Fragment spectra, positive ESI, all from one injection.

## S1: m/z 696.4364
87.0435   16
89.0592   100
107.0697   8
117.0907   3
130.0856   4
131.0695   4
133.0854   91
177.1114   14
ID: [M+NH4]+ of C30H62O16, probably HO-PEG15-OH, OCCOCCOCCOCCOCCOCCOCCOCCOCCOCCOCCOCCOCCOCCOCCO. Likely class: Organooxygen compounds. Elutes at 4.3 min.
Peak assignments: 87.0435: C4H7O2+ | 89.0592: C4H9O2+ (piece *CCOCCO) | 107.0697: C4H11O3+ (piece *OCCOCCO) | 131.0695: C6H11O3+ | 133.0854: C6H13O3+ (piece *CCOCCOCCO) | 177.1114: C8H17O4+ (piece *CCOCCOCCOCCO)
Ranked candidates for C30H62O16 [M+NH4]+: HO-PEG15-OH, OCCOCCOCCOCCOCCOCCOCCOCCOCCOCCOCCOCCOCCOCCOCCO: 89% | other: 11%

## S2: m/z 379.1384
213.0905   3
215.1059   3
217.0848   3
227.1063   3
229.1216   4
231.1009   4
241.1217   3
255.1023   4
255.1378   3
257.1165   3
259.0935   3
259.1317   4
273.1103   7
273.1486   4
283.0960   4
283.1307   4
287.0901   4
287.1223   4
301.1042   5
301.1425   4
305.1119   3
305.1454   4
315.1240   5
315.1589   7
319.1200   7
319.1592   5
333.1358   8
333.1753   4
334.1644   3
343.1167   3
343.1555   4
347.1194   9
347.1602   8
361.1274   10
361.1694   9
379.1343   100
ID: Neutral losses: H2O to 361.1274, 2 H2O to 343.1167, C6H10O5 to 217.0848. Elutes at 5.0 min.

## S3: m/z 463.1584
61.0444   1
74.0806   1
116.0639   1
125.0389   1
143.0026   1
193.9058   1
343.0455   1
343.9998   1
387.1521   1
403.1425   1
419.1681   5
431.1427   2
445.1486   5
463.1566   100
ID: Ranked ion formulas (unconfirmed): C22H22F3N4O4+ 0.14. Neutral losses: H2O to 445.1486, CO2 to 419.1681. Elutes at 4.8 min.

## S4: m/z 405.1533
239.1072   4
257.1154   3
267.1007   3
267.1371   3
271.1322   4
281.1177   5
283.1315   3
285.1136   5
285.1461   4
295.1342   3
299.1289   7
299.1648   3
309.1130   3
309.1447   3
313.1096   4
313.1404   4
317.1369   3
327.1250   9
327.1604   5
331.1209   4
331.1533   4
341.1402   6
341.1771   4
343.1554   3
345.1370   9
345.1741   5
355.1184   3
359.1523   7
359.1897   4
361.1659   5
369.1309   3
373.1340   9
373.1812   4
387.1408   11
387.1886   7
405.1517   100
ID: Composition C21H25O8+; not identified further. Elutes at 5.2 min.

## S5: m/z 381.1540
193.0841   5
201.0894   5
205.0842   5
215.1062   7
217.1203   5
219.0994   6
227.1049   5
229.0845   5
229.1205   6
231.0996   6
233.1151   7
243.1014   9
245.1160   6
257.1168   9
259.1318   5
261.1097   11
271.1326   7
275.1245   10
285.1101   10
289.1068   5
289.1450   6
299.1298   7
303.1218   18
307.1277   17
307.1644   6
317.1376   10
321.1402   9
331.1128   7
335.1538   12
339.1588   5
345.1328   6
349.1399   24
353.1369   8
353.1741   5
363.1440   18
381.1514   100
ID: Ion C19H25O8+, likely [M+H]+ of C19H24O8; structure open. Elutes at 4.9 min.

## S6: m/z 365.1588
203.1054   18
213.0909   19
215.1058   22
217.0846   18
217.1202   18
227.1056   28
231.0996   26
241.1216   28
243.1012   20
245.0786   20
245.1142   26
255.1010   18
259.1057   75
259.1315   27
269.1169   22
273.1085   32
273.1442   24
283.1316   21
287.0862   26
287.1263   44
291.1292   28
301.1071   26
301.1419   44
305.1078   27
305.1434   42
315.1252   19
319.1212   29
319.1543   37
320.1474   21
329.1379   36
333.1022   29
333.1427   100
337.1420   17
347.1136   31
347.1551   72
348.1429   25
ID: Ion C19H25O7+, likely [M+H]+ of C19H24O7; structure open. Elutes at 4.6 min.

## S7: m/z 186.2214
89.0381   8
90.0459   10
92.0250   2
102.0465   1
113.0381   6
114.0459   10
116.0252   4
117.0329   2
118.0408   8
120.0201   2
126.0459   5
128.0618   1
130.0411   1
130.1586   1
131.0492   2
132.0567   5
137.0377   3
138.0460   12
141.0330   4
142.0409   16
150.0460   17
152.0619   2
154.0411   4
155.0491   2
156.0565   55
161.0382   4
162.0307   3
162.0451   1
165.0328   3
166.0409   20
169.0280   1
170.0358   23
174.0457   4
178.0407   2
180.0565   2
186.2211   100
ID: Tentative composition C12H28N+. The call may need more than this one scan. Elutes at 5.0 min.

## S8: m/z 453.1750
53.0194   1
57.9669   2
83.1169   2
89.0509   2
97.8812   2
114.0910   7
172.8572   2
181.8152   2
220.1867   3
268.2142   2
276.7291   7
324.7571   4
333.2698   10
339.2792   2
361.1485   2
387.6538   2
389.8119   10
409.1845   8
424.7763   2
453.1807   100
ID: Neutral losses: CO2 to 409.1845. Fragments with one fitting formula: 114.0910 C6H12NO+. Elutes at 5.1 min.

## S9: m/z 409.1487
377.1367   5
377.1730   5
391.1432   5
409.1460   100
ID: Composition C20H25O9+; not identified further. A better scan would help confirm this. Elutes at 4.7 min.

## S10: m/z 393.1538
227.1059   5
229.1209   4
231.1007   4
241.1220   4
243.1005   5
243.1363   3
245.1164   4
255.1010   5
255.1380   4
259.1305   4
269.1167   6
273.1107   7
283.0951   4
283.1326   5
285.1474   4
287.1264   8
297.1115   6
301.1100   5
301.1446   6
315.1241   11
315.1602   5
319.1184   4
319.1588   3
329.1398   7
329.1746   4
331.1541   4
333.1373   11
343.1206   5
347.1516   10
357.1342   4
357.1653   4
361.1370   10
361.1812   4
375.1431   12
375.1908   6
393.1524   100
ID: Ion C20H25O8+, likely [M+H]+ of C20H24O8; structure open. Elutes at 5.1 min.

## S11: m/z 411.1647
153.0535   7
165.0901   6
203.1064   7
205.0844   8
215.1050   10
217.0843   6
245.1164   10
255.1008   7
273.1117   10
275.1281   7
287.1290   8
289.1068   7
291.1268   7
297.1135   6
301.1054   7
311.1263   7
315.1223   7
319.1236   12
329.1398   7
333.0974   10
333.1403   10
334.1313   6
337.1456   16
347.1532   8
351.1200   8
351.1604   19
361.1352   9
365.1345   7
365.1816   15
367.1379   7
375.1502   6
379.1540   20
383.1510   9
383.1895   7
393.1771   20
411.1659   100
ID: Tentative composition C20H27O9+. A better scan would help confirm this. Elutes at 4.9 min.

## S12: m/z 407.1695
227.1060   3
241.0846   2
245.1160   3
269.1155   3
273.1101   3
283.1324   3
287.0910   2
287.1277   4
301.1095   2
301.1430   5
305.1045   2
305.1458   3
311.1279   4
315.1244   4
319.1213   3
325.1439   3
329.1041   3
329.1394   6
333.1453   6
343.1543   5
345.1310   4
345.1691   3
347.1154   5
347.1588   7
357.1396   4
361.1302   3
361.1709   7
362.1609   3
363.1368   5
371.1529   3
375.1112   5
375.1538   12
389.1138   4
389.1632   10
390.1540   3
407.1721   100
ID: Neutral losses: CH2O2 + H2O to 343.1543, C6H10O5 to 245.1160, C6H12O6 to 227.1060. Elutes at 4.9 min.

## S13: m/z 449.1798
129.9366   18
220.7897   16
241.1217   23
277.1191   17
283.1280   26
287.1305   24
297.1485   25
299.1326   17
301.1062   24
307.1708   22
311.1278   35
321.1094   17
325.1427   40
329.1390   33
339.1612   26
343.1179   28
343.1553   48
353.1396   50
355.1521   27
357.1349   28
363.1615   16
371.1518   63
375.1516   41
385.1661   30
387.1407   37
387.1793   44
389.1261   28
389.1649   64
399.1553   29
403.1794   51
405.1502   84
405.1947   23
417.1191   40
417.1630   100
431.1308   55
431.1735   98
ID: Ion C23H29O9+, likely [M+H]+ of C23H28O9; structure open. Elutes at 5.0 min.

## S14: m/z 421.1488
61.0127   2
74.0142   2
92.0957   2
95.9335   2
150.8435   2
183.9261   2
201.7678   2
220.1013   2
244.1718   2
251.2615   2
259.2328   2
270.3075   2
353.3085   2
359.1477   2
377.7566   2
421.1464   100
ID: Tentative composition C21H25O9+. A better scan would help confirm this. Elutes at 4.5 min.

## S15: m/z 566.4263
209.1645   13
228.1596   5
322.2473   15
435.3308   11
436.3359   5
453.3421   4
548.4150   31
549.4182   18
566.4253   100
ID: Ion C30H56N5O5+, likely [M+H]+ of C30H55N5O5; structure open. Elutes at 4.4 min.
Peak assignments: 209.1645: C12H21N2O+ | 228.1596: C12H22NO3+ | 322.2473: C18H32N3O2+ | 435.3308: C24H43N4O3+ | 453.3421: C24H45N4O4+ | 548.4150: C30H54N5O4+ | 566.4253: C30H56N5O5+ (precursor)
Ranked candidates for C30H55N5O5 [M+H]+: O=C1CCCCCNC(=O)CCCCCNC(=O)CCCCCNC(=O)CCCCCNC(=O)CCCCCN1: 45% | other: 55%

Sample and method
Source given for the study: environmental samples
Instrument: Q Exactive
Setting: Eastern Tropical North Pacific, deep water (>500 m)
Material: deep seawater dissolved organic matter
Study: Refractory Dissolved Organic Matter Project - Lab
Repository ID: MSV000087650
